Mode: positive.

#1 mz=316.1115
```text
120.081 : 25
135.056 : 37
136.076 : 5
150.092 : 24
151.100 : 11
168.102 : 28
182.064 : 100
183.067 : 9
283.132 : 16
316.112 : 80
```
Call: Likely 5-O-Desmethyl Omeprazole Sulfide, COc1c(C)cnc(CSc2nc3ccc(O)cc3[nH]2)c1C (C16H17N3O2S, [M+H]+). Likely class: Benzimidazoles. Confidence 0.77. RT = 160 s.
Peak assignments: 316.112 = C16H18N3O2S+ precursor; 283.132 = C16H17N3O2+•; 182.064 = C9H12NOS+ (piece *SCc1ncc(C)c(OC)c1C); 168.102 = C9H14NO2+; 151.100 = C9H13NO+•; 150.092 = C9H12NO+ (piece *Cc1ncc(C)c(OC)c1C); 136.076 = C8H10NO+ (piece *c1ncc(C)c(OC)c1C); 135.056 = C7H7N2O+ (piece *c1nc2ccc(O)cc2[nH]1); 120.081 = C8H10N+
Ranked candidates for C16H17N3O2S [M+H]+: 5-O-Desmethyl Omeprazole Sulfide, COc1c(C)cnc(CSc2nc3ccc(O)cc3[nH]2)c1C, p=77%; something else, p=23%

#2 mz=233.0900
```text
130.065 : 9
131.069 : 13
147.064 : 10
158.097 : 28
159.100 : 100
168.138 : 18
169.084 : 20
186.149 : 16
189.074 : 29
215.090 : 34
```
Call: The ion is C10H14N2NaO3+. Another ion of the same compound would help confirm this. Some main peaks are unassigned, so the spectrum may be mixed. RT = 141 s

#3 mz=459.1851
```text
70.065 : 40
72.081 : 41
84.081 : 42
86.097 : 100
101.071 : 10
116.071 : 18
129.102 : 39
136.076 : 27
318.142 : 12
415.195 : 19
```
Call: Mass differences fit CO2 to 415.195. Small ions: 136.076 C8H10NO+, 129.102 C6H13N2O+, 116.071 C5H10NO2+, 101.071 C4H9N2O+, 86.097 C5H12N+, 84.081 C5H10N+, 72.081 C4H10N+, 70.065 C4H8N+. RT = 133 s

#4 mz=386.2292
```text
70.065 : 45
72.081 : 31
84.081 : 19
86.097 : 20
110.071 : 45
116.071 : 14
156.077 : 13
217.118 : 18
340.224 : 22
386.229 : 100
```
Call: Ion formula probably C18H32N3O6+. Confidence 0.74. RT = 117 s.
Peak assignments: 386.229 = C18H32N3O6+ precursor; 340.224 = C17H30N3O4+ loss of CH2O2; 217.118 = C9H17N2O4+; 156.077 = C6H10N3O2+; 116.071 = C5H10NO2+; 110.071 = C5H8N3+; 86.097 = C5H12N+; 84.081 = C5H10N+; 72.081 = C4H10N+; 70.065 = C4H8N+

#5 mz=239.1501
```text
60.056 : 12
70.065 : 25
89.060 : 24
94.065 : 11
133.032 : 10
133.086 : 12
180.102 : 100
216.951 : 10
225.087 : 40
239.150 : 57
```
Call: Small ions: 133.086 C6H13O3+, 94.065 C6H8N+, 89.060 C4H9O2+, 70.065 C4H8N+. RT = 119 s

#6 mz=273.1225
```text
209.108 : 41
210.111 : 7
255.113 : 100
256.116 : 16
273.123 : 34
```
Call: C15H17N2O3+; most likely C15H16N2O3 as [M+H]+. No structure assigned. Likely class: Carboxylic acids and derivatives. Confidence 0.80. RT = 145 s.
Peak assignments: 273.123 = C15H17N2O3+ precursor; 255.113 = C15H15N2O2+ loss of H2O; 209.108 = C14H13N2+ loss of CH2O2 + H2O

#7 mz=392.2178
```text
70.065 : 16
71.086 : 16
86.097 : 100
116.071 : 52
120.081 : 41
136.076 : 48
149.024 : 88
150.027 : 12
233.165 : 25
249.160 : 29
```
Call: Tentatively Leu-Tyr-Pro, CC(C)CC(N)C(=O)NC(Cc1ccc(O)cc1)C(=O)N1CCCC1C(=O)O or a related isomer (C20H29N3O5, [M+H]+). Likely class: Carboxylic acids and derivatives. Confidence 0.52. RT = 134 s.
Peak assignments: 249.160 = C14H21N2O2+; 233.165 = C14H21N2O+; 149.024 = C8H5O3+; 136.076 = C8H10NO+; 120.081 = C8H10N+; 116.071 = C5H10NO2+; 86.097 = C5H12N+; 71.086 = C5H11+; 70.065 = C4H8N+

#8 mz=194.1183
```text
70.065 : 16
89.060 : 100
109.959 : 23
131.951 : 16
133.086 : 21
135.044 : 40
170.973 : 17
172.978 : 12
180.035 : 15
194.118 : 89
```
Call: Ion formula probably C11H16NO2+. The call may need more than this one scan. Confidence 0.51. RT = 130 s.
Peak assignments: 194.118 = C11H16NO2+ precursor; 135.044 = C8H7O2+ loss of C3H9N; 70.065 = C4H8N+

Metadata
Species: Homo sapiens
Acquired on: Q Exactive
Study design: The design supports comparisons over treatment time and between disease groups.
Preparation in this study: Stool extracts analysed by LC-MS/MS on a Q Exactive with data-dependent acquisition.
Clinical group: inflammatory bowel disease
Material: feces
Time: week 2
Title: Untargeted Metabolomics Samples UCSD
